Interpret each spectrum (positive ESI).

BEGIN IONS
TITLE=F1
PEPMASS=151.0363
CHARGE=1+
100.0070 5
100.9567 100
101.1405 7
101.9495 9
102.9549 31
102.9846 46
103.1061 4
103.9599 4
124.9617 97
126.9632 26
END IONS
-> Reads as inorganic or metal-containing ion. Confidence 0.80. Retention time: 14.0 min.

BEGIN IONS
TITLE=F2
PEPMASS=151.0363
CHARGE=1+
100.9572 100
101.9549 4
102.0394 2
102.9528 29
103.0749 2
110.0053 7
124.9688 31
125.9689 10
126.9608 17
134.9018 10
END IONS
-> Reads as inorganic or metal-containing ion. Confidence 0.80. Retention time: 11.5 min.

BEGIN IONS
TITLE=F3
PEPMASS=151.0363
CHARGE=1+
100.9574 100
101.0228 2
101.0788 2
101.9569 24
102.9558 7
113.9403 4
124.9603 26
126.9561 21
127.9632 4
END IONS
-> Reads as inorganic or metal-containing ion. Confidence 0.80. Retention time: 12.4 min.

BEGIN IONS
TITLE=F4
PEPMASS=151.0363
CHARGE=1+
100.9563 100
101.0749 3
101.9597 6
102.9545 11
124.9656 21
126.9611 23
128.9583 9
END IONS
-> Reads as inorganic or metal-containing ion. Confidence 0.80. Retention time: 13.8 min.

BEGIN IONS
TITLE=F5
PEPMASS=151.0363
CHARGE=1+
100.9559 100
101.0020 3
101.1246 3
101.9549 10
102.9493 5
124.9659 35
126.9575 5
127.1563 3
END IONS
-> Reads as inorganic or metal-containing ion. Confidence 0.80. Retention time: 13.3 min.

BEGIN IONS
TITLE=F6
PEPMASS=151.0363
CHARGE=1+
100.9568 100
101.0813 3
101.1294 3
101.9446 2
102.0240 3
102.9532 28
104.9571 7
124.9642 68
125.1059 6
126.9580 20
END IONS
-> Reads as inorganic or metal-containing ion. Confidence 0.80. Retention time: 11.3 min.

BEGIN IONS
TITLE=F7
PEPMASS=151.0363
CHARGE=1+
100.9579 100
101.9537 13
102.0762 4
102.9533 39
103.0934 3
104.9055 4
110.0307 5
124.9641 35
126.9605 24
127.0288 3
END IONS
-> Reads as inorganic or metal-containing ion. Confidence 0.80. Retention time: 12.7 min.

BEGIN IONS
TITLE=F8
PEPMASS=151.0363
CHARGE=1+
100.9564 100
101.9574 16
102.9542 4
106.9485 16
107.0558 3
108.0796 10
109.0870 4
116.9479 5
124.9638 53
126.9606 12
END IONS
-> Reads as inorganic or metal-containing ion. Confidence 0.80. Retention time: 14.2 min.

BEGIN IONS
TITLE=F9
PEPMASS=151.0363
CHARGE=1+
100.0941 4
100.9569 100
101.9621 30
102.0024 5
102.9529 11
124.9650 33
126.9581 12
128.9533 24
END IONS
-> Reads as inorganic or metal-containing ion. Confidence 0.80. Retention time: 12.1 min.

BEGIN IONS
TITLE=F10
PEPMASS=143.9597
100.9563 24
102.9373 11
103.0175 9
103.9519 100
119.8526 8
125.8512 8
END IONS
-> Reads as inorganic or metal-containing ion. This scan alone may not settle the call. Confidence 0.78. Retention time: 11.3 min.

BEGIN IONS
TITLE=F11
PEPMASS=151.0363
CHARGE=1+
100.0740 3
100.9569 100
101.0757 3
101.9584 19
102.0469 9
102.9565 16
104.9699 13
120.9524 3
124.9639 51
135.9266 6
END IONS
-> Reads as inorganic or metal-containing ion. Confidence 0.80. Retention time: 13.4 min.

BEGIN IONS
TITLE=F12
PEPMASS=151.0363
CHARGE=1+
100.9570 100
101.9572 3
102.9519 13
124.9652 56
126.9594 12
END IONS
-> Reads as inorganic or metal-containing ion. Confidence 0.80. Retention time: 13.0 min.

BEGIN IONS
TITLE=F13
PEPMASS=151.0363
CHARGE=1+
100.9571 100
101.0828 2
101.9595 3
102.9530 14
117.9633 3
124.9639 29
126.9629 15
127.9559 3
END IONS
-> Reads as inorganic or metal-containing ion. Confidence 0.80. Retention time: 11.9 min.

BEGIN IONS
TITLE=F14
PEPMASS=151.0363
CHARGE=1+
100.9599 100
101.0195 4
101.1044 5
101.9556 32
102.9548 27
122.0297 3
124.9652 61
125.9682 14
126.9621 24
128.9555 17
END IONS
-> Reads as inorganic or metal-containing ion. Confidence 0.80. Retention time: 12.6 min.

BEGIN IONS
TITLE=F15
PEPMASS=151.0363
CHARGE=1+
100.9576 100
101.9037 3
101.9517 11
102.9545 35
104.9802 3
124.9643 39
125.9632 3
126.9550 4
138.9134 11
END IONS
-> Reads as inorganic or metal-containing ion. Confidence 0.80. Retention time: 11.2 min.

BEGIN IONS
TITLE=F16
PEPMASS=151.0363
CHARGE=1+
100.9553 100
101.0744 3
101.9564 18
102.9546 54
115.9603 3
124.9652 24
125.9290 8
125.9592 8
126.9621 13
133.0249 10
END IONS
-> Reads as inorganic or metal-containing ion. Confidence 0.80. Retention time: 11.8 min.

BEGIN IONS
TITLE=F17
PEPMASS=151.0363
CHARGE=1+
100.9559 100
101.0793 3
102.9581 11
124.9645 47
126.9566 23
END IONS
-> Reads as inorganic or metal-containing ion. Confidence 0.80. Retention time: 14.1 min.

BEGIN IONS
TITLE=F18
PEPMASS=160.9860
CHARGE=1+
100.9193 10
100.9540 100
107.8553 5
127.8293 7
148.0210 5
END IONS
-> Reads as inorganic or metal-containing ion. Confidence 0.65. Retention time: 10.9 min.

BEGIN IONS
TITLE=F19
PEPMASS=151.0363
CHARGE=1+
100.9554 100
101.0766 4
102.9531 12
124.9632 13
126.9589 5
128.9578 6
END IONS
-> Reads as inorganic or metal-containing ion. Confidence 0.80. Retention time: 13.1 min.

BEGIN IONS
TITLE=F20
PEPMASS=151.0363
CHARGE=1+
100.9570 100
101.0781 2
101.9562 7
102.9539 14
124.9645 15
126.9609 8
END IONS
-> Reads as inorganic or metal-containing ion. Confidence 0.80. Retention time: 11.1 min.

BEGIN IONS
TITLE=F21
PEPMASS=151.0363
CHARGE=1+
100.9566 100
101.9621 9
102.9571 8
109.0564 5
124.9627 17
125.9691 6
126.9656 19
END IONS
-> Reads as inorganic or metal-containing ion. Confidence 0.80. Retention time: 12.3 min.

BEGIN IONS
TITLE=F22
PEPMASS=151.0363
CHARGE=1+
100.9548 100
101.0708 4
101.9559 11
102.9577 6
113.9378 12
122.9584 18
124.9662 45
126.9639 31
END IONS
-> Reads as inorganic or metal-containing ion. Confidence 0.80. Retention time: 11.7 min.

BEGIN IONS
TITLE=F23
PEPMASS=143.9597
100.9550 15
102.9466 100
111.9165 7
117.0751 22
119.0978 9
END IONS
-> Reads as inorganic or metal-containing ion. Confidence 0.65. Retention time: 11.2 min.

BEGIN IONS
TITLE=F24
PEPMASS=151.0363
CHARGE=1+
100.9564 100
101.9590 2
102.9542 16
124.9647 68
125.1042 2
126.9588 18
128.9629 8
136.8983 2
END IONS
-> Reads as inorganic or metal-containing ion. Confidence 0.80. Retention time: 12.0 min.

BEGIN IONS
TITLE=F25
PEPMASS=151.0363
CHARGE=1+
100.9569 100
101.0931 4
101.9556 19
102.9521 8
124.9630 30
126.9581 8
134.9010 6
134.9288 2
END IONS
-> Reads as inorganic or metal-containing ion. Confidence 0.80. Retention time: 14.1 min.

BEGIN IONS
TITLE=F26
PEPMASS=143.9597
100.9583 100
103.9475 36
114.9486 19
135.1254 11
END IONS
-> Reads as inorganic or metal-containing ion. Confidence 0.65. Retention time: 13.4 min.

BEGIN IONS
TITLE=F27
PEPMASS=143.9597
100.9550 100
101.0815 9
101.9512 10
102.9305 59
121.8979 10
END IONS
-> Reads as inorganic or metal-containing ion. Confidence 0.65. Retention time: 13.0 min.

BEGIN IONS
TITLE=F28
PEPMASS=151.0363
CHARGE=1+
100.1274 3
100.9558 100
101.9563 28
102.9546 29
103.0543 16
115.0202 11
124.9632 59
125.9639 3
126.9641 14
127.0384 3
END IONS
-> Reads as inorganic or metal-containing ion. Confidence 0.80. Retention time: 14.4 min.

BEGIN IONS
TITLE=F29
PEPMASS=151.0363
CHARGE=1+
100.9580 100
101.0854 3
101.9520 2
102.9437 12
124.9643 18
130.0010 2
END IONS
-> Reads as inorganic or metal-containing ion. Confidence 0.80. Retention time: 11.6 min.

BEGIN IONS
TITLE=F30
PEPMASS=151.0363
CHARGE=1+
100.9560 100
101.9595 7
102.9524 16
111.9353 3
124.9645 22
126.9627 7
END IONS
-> Reads as inorganic or metal-containing ion. Confidence 0.80. Retention time: 14.3 min.

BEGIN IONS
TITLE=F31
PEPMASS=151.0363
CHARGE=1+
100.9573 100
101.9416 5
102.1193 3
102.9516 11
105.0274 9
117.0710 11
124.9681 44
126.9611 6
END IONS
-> Reads as inorganic or metal-containing ion. Confidence 0.80. Retention time: 12.9 min.

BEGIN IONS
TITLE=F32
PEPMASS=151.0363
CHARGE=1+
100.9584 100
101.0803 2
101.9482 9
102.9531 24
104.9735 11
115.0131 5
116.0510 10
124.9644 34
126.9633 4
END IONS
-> Reads as inorganic or metal-containing ion. Confidence 0.80. Retention time: 12.5 min.

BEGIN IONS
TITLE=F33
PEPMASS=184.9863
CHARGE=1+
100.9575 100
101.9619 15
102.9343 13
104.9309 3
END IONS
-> Reads as inorganic or metal-containing ion. Confidence 0.80. Retention time: 13.2 min.

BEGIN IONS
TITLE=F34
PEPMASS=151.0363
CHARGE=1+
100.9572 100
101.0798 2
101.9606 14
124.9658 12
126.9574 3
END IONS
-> Reads as inorganic or metal-containing ion. Confidence 0.80. Retention time: 13.2 min.

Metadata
MS platform: 6530 QTOF/MS
This injection: run type: blank
Data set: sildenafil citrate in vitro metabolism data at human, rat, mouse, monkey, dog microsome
